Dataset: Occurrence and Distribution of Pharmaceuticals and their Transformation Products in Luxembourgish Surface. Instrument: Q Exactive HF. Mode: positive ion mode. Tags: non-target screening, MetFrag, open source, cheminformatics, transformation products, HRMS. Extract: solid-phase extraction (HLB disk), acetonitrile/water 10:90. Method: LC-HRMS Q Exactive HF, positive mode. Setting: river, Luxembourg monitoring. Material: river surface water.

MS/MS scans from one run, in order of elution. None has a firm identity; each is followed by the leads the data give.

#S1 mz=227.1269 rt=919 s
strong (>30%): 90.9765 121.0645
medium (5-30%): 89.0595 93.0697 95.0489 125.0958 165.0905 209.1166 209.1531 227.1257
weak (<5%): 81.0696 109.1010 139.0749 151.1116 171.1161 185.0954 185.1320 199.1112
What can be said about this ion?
[M+H]+ of C12H18O4; best candidate, uncertain: 2-[2-(2-phenoxyethoxy)ethoxy]ethanol, OCCOCCOCCOc1ccccc1. (p = 0.57).
Structure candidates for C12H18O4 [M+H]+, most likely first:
2-[2-(2-phenoxyethoxy)ethoxy]ethanol, OCCOCCOCCOc1ccccc1: 0.57
2-[1-(2-phenoxyethoxy)ethoxy]ethanol, CC(OCCO)OCCOc1ccccc1: 0.05
not listed: 0.38
Annotated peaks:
89.0595: C4H9O2+
93.0697: C7H9+
95.0489: C6H7O+
109.1010: C8H13+
121.0645: C8H9O+
125.0958: C8H13O+
139.0749: C8H11O2+
151.1116: C10H15O+
165.0905: C10H13O2+
209.1166: C12H17O3+
227.1257: precursor

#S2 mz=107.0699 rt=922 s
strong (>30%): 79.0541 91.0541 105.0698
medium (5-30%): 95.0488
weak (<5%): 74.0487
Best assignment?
The ion is C4H11O3+. A better scan would help confirm this.

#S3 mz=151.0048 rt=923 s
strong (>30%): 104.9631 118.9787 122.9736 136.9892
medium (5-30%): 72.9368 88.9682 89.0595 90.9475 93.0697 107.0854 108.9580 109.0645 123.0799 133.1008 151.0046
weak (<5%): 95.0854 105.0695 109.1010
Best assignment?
Likely inorganic or metal-containing ion. (p = 0.80)

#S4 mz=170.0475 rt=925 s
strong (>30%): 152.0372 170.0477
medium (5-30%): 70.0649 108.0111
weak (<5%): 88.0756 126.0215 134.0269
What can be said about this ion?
[M+H]+ of C4H11NO4S; best candidate, uncertain: 2-(2-hydroxyethylamino)ethanesulfonic acid, O=S(=O)(O)CCNCCO. Likely class: Organic sulfonic acids and derivatives. (p = 0.58).
Structure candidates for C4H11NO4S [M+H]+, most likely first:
2-(2-hydroxyethylamino)ethanesulfonic acid, O=S(=O)(O)CCNCCO: 0.58
not listed: 0.42
Annotated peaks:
70.0649: C4H8N+
108.0111: C2H6NO2S+
152.0372: C4H10NO3S+
170.0477: precursor

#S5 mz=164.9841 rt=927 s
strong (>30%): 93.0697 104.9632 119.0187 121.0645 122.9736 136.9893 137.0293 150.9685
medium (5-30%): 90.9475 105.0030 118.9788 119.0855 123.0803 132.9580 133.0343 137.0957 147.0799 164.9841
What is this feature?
Probably not a sample metabolite as such: iron adduct ion, FeC3H9O4+. A better scan would help confirm this. (p = 0.95)

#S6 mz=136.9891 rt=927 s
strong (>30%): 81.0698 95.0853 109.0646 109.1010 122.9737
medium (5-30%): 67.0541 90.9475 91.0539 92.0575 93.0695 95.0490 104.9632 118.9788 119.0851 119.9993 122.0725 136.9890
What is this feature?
Probably not a sample metabolite as such: iron adduct ion, FeC2H9O3+. A better scan would help confirm this. (p = 0.95)

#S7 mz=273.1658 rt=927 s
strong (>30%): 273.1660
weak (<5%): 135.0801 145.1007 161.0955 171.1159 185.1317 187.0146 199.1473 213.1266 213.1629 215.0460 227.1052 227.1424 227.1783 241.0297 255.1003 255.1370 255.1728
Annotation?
Small ions: 171.1159 C13H15+, 145.1007 C11H13+. No formula scored well. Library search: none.

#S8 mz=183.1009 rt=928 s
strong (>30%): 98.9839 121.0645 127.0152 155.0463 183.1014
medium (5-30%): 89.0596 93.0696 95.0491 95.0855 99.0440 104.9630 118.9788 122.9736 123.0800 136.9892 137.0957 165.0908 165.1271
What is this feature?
Ion C10H15O3+, likely [M+H]+ of C10H14O3; structure open. Much of the strong signal is not assigned to this ion.

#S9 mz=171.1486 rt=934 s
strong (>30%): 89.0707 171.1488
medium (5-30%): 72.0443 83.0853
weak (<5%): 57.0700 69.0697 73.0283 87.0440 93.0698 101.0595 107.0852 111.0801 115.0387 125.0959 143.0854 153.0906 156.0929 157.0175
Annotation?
[M+H]+ of C9H18N2O; best candidate, uncertain: 3-Cyclohexyl-1,1-dimethylurea, CN(C)C(=O)NC1CCCCC1. (p = 0.63).
Structure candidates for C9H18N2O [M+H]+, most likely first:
3-Cyclohexyl-1,1-dimethylurea, CN(C)C(=O)NC1CCCCC1: 0.63
not listed: 0.37
Annotated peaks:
57.0700: C4H9+
69.0697: C5H9+
72.0443: C3H6NO+
83.0853: C6H11+
89.0707: C3H9N2O+
111.0801: C7H11O+
125.0959: C8H13O+
171.1488: precursor

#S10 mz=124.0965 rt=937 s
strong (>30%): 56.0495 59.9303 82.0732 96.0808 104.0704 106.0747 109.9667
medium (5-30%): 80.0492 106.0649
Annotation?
Best ion formula, uncertain: C4H14NO3+. This ion alone may not settle the call.

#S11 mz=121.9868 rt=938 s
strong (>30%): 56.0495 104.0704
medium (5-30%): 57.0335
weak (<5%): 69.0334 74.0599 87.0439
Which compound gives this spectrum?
No formula scored well. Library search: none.

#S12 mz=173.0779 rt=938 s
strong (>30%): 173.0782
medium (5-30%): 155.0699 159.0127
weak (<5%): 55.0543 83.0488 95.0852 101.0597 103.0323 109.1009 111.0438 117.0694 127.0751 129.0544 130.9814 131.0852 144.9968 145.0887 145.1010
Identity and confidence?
Best ion formula, uncertain: C6H14NaO4+. This ion alone may not settle the call.

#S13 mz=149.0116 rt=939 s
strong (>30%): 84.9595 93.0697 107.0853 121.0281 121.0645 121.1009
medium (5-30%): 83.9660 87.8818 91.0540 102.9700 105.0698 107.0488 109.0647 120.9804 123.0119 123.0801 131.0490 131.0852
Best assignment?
Precursor loses C2H6O to 102.9700. No formula scored well. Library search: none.

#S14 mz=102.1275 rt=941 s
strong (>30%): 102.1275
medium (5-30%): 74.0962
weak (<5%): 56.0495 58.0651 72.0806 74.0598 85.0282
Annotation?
[M+H]+ of C6H15N, probably Triethylamine, CCN(CC)CC. (p = 0.76).
Structure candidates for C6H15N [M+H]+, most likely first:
Triethylamine, CCN(CC)CC: 0.76
not listed: 0.24
Annotated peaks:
58.0651: C3H8N+
72.0806: C4H10N+
74.0962: C4H12N+
102.1275: precursor

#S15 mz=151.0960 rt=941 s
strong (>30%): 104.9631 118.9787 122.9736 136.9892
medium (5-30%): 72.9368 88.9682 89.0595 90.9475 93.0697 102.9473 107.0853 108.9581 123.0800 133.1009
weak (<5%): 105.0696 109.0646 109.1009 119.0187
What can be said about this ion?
Ion C6H15O4+, likely [M+H]+ of C6H14O4; structure open. Much of the strong signal is not assigned to this ion.

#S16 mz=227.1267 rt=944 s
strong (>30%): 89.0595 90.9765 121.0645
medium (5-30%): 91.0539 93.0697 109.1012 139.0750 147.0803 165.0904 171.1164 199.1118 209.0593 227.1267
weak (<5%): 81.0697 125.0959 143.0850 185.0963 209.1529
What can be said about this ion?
[M+H]+ of C12H18O4; best candidate, uncertain: 2-[2-(2-phenoxyethoxy)ethoxy]ethanol, OCCOCCOCCOc1ccccc1. (p = 0.57).
Structure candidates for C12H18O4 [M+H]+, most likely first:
2-[2-(2-phenoxyethoxy)ethoxy]ethanol, OCCOCCOCCOc1ccccc1: 0.57
2-[1-(2-phenoxyethoxy)ethoxy]ethanol, CC(OCCO)OCCOc1ccccc1: 0.05
not listed: 0.38
Annotated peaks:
81.0697: C6H9+
89.0595: C4H9O2+
91.0539: C7H7+
93.0697: C7H9+
109.1012: C8H13+
121.0645: C8H9O+
125.0959: C8H13O+
139.0750: C8H11O2+
143.0850: C11H11+
147.0803: C10H11O+
165.0904: C10H13O2+
227.1267: precursor

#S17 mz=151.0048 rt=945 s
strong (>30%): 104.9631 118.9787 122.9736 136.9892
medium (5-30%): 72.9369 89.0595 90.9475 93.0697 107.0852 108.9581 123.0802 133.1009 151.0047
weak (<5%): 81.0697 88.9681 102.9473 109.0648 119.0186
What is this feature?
Likely inorganic or metal-containing ion. (p = 0.80)

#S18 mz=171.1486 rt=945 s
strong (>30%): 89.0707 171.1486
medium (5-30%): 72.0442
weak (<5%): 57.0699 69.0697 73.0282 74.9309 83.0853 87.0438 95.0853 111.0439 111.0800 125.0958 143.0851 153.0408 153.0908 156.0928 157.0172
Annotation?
[M+H]+ of C9H18N2O; best candidate, uncertain: 3-Cyclohexyl-1,1-dimethylurea, CN(C)C(=O)NC1CCCCC1. (p = 0.63).
Structure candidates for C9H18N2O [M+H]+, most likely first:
3-Cyclohexyl-1,1-dimethylurea, CN(C)C(=O)NC1CCCCC1: 0.63
not listed: 0.37
Annotated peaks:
57.0699: C4H9+
69.0697: C5H9+
72.0442: C3H6NO+
83.0853: C6H11+
89.0707: C3H9N2O+
125.0958: C8H13O+
171.1486: precursor

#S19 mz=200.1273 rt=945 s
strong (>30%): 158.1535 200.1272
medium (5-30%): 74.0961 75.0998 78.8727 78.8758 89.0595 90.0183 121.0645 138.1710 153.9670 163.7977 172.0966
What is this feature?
Best ion formula, uncertain: C10H18NO3+. A better scan would help confirm this.

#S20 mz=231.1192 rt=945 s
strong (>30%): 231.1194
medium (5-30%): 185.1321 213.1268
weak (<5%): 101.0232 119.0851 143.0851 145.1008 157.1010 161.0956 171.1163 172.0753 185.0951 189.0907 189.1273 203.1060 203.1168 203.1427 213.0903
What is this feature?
Small ions: 171.1163 C13H15+, 157.1010 C12H13+, 145.1008 C11H13+, 143.0851 C11H11+, 119.0851 C9H11+. No formula scored well. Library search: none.

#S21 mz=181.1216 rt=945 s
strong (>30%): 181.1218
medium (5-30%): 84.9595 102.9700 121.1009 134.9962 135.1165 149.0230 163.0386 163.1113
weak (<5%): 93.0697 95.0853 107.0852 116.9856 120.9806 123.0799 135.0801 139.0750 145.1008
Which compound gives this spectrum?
Ion C11H17O2+, likely [M+H]+ of C11H16O2; structure open.

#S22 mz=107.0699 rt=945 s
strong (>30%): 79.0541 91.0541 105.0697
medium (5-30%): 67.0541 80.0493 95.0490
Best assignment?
Best ion formula, uncertain: C4H11O3+. The call may need more than this one scan.

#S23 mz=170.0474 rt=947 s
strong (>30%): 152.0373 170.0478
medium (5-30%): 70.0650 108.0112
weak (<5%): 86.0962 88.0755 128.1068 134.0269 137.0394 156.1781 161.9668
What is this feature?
[M+H]+ of C4H11NO4S; best candidate, uncertain: 2-(2-hydroxyethylamino)ethanesulfonic acid, O=S(=O)(O)CCNCCO. Likely class: Organic sulfonic acids and derivatives. (p = 0.57).
Structure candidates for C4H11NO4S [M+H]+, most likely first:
2-(2-hydroxyethylamino)ethanesulfonic acid, O=S(=O)(O)CCNCCO: 0.57
not listed: 0.43
Annotated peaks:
70.0650: C4H8N+
88.0755: C4H10NO+
108.0112: C2H6NO2S+
152.0373: C4H10NO3S+
170.0478: precursor

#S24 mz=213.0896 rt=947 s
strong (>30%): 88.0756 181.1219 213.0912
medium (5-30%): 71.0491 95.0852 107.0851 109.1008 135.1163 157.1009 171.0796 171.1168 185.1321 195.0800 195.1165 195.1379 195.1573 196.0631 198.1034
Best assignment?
Best ion formula, uncertain: C14H13O2+. A better scan would help confirm this.

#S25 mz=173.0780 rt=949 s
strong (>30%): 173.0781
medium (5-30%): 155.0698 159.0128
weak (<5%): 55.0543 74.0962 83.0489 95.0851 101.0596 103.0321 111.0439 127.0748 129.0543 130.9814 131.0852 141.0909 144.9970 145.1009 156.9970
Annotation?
Small ions: 129.0543 C6H9O3+, 101.0596 C5H9O2+. No formula scored well. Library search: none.
